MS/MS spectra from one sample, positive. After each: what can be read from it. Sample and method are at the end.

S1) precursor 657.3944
86.099 [5%], 87.043 [5%] [C4H7O2+], 110.065 [5%], 120.081 [12%], 129.106 [5%], 138.089 [5%] [C8H12NO+], 155.080 [8%] [C7H11N2O2+], 162.061 [6%], 169.130 [6%], 170.066 [5%] [C5H8N5O2+], 174.093 [5%], 188.075 [6%], 198.129 [6%], 199.104 [7%] [C4H15N4O5+], 199.143 [29%] [C10H19N2O2+], 228.103 [6%], 229.151 [12%], 236.158 [6%] [C9H22N3O4+], 237.115 [5%], 245.110 [7%], 263.136 [44%] [C14H19N2O3+], 264.134 [6%], 298.208 [6%], 315.162 [6%], 332.948 [6%], 344.198 [5%] [C24H26NO+], 360.191 [100%], 361.191 [14%], 426.215 [5%], 452.305 [5%], 456.185 [5%] [C22H26N5O6+], 459.256 [13%], 473.261 [6%], 567.344 [6%], 591.818 [6%], 618.300 [5%]
Assignment: Best ion formula, uncertain: C34H53N6O7+. (p = 0.77). Eluted at 4.0 min.
Structure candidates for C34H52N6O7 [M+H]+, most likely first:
  CC(C)C(N)C(=O)NC(C(=O)NC(C(=O)N1CCCC1C(=O)N1CCCC1C(=O)NC(Cc1ccccc1)C(=O)O)C(C)C)C(C)C, p=34%
  something else, p=66%

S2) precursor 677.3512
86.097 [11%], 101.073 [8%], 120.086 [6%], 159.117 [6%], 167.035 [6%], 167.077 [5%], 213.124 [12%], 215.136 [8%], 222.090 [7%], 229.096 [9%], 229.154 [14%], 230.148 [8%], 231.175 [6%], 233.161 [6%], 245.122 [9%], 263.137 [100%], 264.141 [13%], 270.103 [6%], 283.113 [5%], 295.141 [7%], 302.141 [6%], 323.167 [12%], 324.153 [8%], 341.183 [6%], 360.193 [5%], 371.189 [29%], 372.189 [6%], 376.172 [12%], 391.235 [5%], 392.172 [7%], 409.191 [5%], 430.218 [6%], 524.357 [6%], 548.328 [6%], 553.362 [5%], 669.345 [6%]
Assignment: Low-mass fragments fit 159.117 C12H15+, 86.097 C5H12N+. Eluted at 4.2 min.

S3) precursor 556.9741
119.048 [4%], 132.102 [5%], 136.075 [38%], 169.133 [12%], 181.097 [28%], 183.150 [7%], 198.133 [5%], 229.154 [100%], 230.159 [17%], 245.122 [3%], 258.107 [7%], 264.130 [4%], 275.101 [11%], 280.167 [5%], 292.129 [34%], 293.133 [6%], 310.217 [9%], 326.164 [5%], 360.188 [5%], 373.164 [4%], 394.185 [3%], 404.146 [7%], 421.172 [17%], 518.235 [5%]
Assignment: Low-mass fragments fit 136.075 C8H10NO+, 132.102 C6H14NO2+. Eluted at 4.3 min.

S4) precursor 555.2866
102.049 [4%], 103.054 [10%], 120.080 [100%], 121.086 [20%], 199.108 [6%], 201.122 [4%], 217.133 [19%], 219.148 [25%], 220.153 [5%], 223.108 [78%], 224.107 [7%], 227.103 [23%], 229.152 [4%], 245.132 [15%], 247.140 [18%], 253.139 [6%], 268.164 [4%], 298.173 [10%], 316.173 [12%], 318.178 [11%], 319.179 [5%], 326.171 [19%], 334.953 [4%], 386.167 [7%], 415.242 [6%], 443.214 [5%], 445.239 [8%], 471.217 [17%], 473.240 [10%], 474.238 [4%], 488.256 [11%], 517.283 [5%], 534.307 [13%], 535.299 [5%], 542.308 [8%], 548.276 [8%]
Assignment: Low-mass fragments fit 120.080 C8H10N+, 103.054 C8H7+. Eluted at 4.6 min.

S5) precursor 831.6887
115.960 [6%], 137.055 [9%] [C3H9N2O4+], 181.083 [7%], 184.071 [100%] [C5H15NO4P+], 185.071 [6%], 209.081 [7%], 224.096 [6%], 229.143 [5%], 242.281 [5%] [C16H36N+], 251.123 [13%], 280.161 [9%], 326.081 [5%], 341.161 [6%], 346.154 [6%], 374.266 [6%] [C23H36NO3+], 383.208 [5%], 427.240 [6%], 429.298 [16%], 447.302 [5%], 457.205 [5%], 471.934 [5%], 487.260 [6%], 489.141 [5%], 525.273 [5%], 554.280 [5%], 831.691 [6%] [C47H96N2O7P+ (precursor)]
Assignment: Best ion formula, uncertain: C47H96N2O7P+. (p = 0.59). Eluted at 7.3 min.

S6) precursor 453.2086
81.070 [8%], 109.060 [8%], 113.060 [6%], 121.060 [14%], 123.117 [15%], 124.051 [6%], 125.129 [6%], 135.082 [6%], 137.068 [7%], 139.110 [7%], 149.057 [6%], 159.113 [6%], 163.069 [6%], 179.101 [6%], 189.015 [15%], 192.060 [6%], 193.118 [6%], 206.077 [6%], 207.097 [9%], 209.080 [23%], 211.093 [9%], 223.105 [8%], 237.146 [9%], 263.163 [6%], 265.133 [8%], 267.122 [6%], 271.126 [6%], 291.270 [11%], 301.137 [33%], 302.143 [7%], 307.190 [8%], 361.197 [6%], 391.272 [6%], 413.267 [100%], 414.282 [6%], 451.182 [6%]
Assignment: Low-mass fragments fit 123.117 C9H15+, 113.060 C6H9O2+, 81.070 C6H9+. Eluted at 9.7 min.

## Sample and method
Sample origin: Mus musculus
Acquired on: maXis
Study design: Fecal cultures were incubated with microbially conjugated bile acids (amino acid conjugates of Gly, Ile, Leu, Phe, Tyr) at three concentrations. Blanks, extraction blanks, no-sample wells and unexposed fecal samples serve as controls.
Preparation in this study: Fecal cultures exposed to bile acid conjugates, extracted, and analysed by LC-MS/MS on a Bruker maXis qTOF.
Treatment: Leu-conjugated bile acid
Dose: 50 uM
Method: LC-MS maXis
Material: fecal culture
Study: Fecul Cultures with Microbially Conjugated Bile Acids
Keywords: Bile acid
